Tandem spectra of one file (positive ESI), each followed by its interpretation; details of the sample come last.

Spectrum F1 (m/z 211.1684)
81.071 : 24 [C6H9+] / 95.084 : 38 [C7H11+] / 109.103 : 20 [C8H13+] / 135.118 : 28 [C10H15+ (loss of C3H8O2)] / 165.170 : 57 / 169.059 : 34 / 175.149 : 36 [C13H19+ (loss of 2 H2O)] / 183.174 : 39 [C12H23O+ (loss of CO)] / 193.153 : 53 / 211.168 : 100 [C13H23O2+ (precursor)]
Interpretation: Best ion formula, uncertain: C13H23O2+. It comes off at 1099 s.

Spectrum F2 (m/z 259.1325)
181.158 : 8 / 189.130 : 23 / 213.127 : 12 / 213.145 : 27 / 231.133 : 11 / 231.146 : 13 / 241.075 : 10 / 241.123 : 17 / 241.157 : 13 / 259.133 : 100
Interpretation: Best ion formula, uncertain: C16H19O3+. It comes off at 1092 s.

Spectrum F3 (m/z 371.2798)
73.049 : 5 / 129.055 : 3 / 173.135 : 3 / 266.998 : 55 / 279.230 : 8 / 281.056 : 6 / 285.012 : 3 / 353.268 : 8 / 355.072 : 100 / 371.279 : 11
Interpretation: Likely siloxane background ion. It comes off at 1099 s.

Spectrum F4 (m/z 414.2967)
175.145 : 3 / 201.163 : 4 [C15H21+] / 215.178 : 6 / 224.165 : 6 [C13H22NO2+] / 257.195 : 3 / 279.235 : 3 [C18H31O2+] / 321.259 : 14 [C24H33+ (loss of C2H7NO3)] / 339.269 : 12 [C24H35O+ (loss of C2H5NO2)] / 368.272 : 5 / 414.301 : 100 [C26H40NO3+ (precursor)]
Interpretation: Best ion formula, uncertain: C26H40NO3+. It comes off at 1080 s.
Structure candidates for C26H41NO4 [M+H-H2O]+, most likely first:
0.30 CC(CCC(=O)NCC(=O)O)C1CCC2C3CC=C4CC(O)CCC4(C)C3CCC12C
0.03 CC(CCC(=O)NCC(=O)O)C1CCC2C3CCC4CC(=O)CCC4(C)C3CCC12C (in silico)
0.67 something else

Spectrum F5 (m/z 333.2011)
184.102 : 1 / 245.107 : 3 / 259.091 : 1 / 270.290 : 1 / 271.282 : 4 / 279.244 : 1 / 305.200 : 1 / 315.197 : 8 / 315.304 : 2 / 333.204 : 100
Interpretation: Ion formula C18H30NaO4+; adduct and structure open. This ion alone may not settle the call. It comes off at 1086 s.

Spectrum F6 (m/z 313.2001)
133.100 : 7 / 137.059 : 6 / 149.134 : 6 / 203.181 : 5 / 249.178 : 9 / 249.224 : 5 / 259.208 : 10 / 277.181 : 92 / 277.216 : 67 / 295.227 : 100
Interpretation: Best ion formula, uncertain: C17H29O5+. This ion alone may not settle the call. Much of the strong signal is not assigned to this ion. It comes off at 1081 s.

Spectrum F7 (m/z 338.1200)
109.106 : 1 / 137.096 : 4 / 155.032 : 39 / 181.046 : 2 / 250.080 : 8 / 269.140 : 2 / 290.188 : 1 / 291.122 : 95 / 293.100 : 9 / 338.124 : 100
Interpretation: C14H21NNaO7+; most likely C14H21NO7 as [M+Na]+. No structure assigned. It comes off at 1080 s.

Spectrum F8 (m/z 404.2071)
69.038 : 7 / 105.070 : 100 [C8H9+] / 121.065 : 62 [C8H9O+] / 129.061 : 7 / 145.053 : 6 / 147.063 : 21 / 267.131 : 28 / 281.098 : 7 / 387.176 : 29 / 387.192 : 23
Interpretation: Best ion formula, uncertain: C22H30NO6+. This ion alone may not settle the call. It comes off at 1093 s.

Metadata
Instrument: TripleTOF 5600
Material: culture medium
Run type: medium control
Method: TripleTOF 5600+ positive, Phenyl-Hexyl nanoLC
Treatment: 1 M NaCl (optimal)
Title: Untargeted Metabolomics of cell-free extracts from Aspergillus sydowii grown under low- and high-salt conditions
